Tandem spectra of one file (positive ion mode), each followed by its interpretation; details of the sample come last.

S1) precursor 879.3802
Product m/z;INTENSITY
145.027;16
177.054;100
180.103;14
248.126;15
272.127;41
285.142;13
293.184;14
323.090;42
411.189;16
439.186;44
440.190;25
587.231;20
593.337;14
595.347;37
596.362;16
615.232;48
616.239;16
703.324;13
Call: Tentative composition C48H55N4O12+. This scan alone may not settle the call. tR 353 s.
Annotated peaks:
- m/z 272.127 C16H18NO3+
- m/z 248.126 C14H18NO3+
- m/z 177.054 C10H9O3+
- m/z 145.027 C9H5O2+

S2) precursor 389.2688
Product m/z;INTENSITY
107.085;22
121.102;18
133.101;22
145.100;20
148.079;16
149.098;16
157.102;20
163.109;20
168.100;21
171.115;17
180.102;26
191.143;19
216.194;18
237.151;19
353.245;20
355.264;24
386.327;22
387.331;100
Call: Tentative composition C24H37O4+. Some main peaks are unassigned, so the spectrum may be mixed. tR 354 s.

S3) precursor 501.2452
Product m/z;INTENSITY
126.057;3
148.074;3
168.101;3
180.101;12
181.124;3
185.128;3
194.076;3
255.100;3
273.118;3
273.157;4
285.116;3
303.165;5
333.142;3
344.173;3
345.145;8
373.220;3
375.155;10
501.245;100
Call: The ion is C26H38NaO8+. This ion alone may not settle the call. tR 335 s.

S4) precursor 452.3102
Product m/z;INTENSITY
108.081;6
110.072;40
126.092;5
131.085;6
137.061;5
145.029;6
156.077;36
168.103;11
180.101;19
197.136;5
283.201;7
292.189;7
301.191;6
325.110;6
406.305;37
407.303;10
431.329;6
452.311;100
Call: Tentative composition C24H42N3O5+. tR 349 s.
Ranked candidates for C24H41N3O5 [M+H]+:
- O=C(O)CCCCCCCCCCCCCCCCC(=O)NC(Cc1cnc[nH]1)C(=O)O (in silico) 0.11
- not listed 0.89
Annotated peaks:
- m/z 452.311 C24H42N3O5+ precursor
- m/z 406.305 C23H40N3O3+ loss of CH2O2
- m/z 292.189 C17H26NO3+
- m/z 283.201 C15H27N2O3+
- m/z 168.103 C9H14NO2+
- m/z 156.077 C6H10N3O2+
- m/z 145.029 C9H5O2+
- m/z 137.061 C8H9O2+
- m/z 131.085 C10H11+
- m/z 126.092 C7H12NO+
- m/z 110.072 C5H8N3+
- m/z 108.081 C7H10N+

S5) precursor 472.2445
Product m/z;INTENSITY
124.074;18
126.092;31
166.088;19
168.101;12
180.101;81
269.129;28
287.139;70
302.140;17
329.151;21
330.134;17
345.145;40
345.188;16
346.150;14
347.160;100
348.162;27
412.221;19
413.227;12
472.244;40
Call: Likely formula C25H33N3O6 ([M+H]+, ion C25H34N3O6+). Class: Tetrapyrroles and derivatives. tR 347 s.
Annotated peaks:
- m/z 472.244 C25H34N3O6+ precursor
- m/z 412.221 C23H30N3O4+ loss of C2H4O2
- m/z 347.160 C18H23N2O5+
- m/z 330.134 C18H20NO5+
- m/z 302.140 C17H20NO4+
- m/z 287.139 C16H19N2O3+
- m/z 269.129 C16H17N2O2+
- m/z 168.101 C9H14NO2+
- m/z 126.092 C7H12NO+

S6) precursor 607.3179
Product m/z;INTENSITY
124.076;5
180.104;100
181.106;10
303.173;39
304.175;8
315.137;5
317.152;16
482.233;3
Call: Likely formula C33H42N4O7 ([M+H]+, ion C33H43N4O7+). tR 345 s.

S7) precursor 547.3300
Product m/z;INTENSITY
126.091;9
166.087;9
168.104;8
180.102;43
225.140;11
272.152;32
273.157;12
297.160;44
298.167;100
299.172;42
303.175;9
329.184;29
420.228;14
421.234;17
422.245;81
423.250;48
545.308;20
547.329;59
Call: Tentative composition C32H43N4O4+. This scan alone may not settle the call. tR 346 s.
Annotated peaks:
- m/z 547.329 C32H43N4O4+ precursor
- m/z 423.250 C27H35O4+
- m/z 421.234 C27H33O4+
- m/z 329.184 C19H25N2O3+
- m/z 303.175 C22H23O+
- m/z 297.160 C18H21N2O2+
- m/z 225.140 C15H17N2+
- m/z 166.087 C9H12NO2+
- m/z 126.091 C7H12NO+

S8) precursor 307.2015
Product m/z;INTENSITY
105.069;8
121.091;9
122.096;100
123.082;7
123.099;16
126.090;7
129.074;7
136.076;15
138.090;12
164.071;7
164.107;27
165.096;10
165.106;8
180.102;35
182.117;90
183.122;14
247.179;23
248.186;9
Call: Tentative composition C17H27N2O3+. tR 347 s.
Annotated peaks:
- m/z 247.179 C15H23N2O+ loss of C2H4O2
- m/z 182.117 C10H16NO2+
- m/z 164.107 C10H14NO+
- m/z 164.071 C9H10NO2+
- m/z 138.090 C8H12NO+
- m/z 136.076 C8H10NO+
- m/z 126.090 C7H12NO+
- m/z 122.096 C8H12N+
- m/z 105.069 C8H9+

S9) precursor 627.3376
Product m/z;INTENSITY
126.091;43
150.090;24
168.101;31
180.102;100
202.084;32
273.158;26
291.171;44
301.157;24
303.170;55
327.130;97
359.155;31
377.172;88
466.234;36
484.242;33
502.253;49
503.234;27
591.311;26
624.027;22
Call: Tentative composition C33H47N4O8+. This ion alone may not settle the call. tR 354 s.
Annotated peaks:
- m/z 503.234 C26H35N2O8+
- m/z 502.253 C26H36N3O7+
- m/z 484.242 C26H34N3O6+
- m/z 359.155 C14H23N4O7+
- m/z 327.130 C13H19N4O6+
- m/z 303.170 C17H23N2O3+
- m/z 291.171 C16H23N2O3+
- m/z 168.101 C9H14NO2+
- m/z 150.090 C9H12NO+
- m/z 126.091 C7H12NO+

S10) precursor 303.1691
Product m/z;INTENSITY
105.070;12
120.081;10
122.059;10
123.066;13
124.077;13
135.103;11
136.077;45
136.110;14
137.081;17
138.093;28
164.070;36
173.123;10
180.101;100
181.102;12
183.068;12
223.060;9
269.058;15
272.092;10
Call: Likely formula C17H22N2O3 ([M+H]+, ion C17H23N2O3+). This scan alone may not settle the call. tR 348 s.
Annotated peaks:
- m/z 164.070 C9H10NO2+
- m/z 138.093 C8H12NO+
- m/z 136.077 C8H10NO+
- m/z 124.077 C7H10NO+
- m/z 122.059 C7H8NO+
- m/z 120.081 C8H10N+
- m/z 105.070 C8H9+

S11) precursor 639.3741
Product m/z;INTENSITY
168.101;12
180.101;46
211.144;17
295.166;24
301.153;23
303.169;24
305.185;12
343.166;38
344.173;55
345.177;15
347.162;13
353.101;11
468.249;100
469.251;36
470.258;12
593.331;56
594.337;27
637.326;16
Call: Likely formula C35H50N4O7 ([M+H]+, ion C35H51N4O7+). Class: Tetrapyrroles and derivatives. tR 338 s.
Annotated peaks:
- m/z 593.331 C33H45N4O6+ loss of C2H6O
- m/z 468.249 C26H34N3O5+
- m/z 353.101 C20H17O6+
- m/z 344.173 C22H22N3O+
- m/z 305.185 C17H25N2O3+
- m/z 303.169 C17H23N2O3+
- m/z 211.144 C11H19N2O2+
- m/z 168.101 C9H14NO2+

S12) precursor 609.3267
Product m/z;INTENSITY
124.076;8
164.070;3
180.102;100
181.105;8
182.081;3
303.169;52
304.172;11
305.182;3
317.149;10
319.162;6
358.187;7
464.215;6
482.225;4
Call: Likely formula C33H44N4O7 ([M+H]+, ion C33H45N4O7+). tR 349 s.
Ranked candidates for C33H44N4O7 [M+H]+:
- CCC1=C(C)C(Cc2[nH]c(Cc3[nH]c(CC4NC(=O)C(C)=C4CCO)c(C)c3CCC(=O)O)c(CCC(=O)O)c2C)NC1=O 0.30
- CC=C1C(=O)NC(Cc2[nH]c(Cc3[nH]c(=CC4NC(=O)C(C)C4CC)c(=CO)c3CCC(=O)O)c(CCC(=O)O)c2C)C1C 0.04
- CCC1C(=O)NC(Cc2[nH]c(Cc3[nH]c(C=C4NC(=O)C(C)C4CC)c(C)c3CCC(=O)O)c(CCC(=O)O)c2C)C1=CO 0.04
- not listed 0.62
Annotated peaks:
- m/z 464.215 C26H30N3O5+
- m/z 358.187 C17H28NO7+
- m/z 317.149 C17H21N2O4+
- m/z 303.169 C17H23N2O3+
- m/z 124.076 C7H10NO+

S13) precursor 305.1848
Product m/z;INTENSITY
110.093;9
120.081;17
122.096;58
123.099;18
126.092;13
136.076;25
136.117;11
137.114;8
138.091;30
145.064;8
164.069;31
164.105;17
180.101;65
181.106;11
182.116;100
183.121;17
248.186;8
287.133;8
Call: By mass alone: 126.092 C7H12NO+, 120.081 C8H10N+. Commonly read as 120.081 (phenylalanine immonium), though other structures fit. Candidate ion formulas, none certain: C17H25N2O3+ 0.35. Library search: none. tR 349 s.

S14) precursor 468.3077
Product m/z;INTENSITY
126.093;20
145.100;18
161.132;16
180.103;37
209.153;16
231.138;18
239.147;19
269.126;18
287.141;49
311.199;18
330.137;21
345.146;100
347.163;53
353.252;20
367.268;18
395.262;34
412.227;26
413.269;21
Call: Tentative composition C27H43NNaO4+. This ion alone may not settle the call. tR 345 s.

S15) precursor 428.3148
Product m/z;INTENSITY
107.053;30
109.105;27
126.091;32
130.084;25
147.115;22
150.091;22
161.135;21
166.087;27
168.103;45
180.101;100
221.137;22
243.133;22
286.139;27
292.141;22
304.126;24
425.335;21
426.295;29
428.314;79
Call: Tentative composition C27H42NO3+. This ion alone may not settle the call. Some main peaks are unassigned, so the spectrum may be mixed. tR 340 s.

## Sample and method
Listed for the study as a whole: Homo sapiens, Rattus norvegicus
Mass spectrometer: maXis
Preparation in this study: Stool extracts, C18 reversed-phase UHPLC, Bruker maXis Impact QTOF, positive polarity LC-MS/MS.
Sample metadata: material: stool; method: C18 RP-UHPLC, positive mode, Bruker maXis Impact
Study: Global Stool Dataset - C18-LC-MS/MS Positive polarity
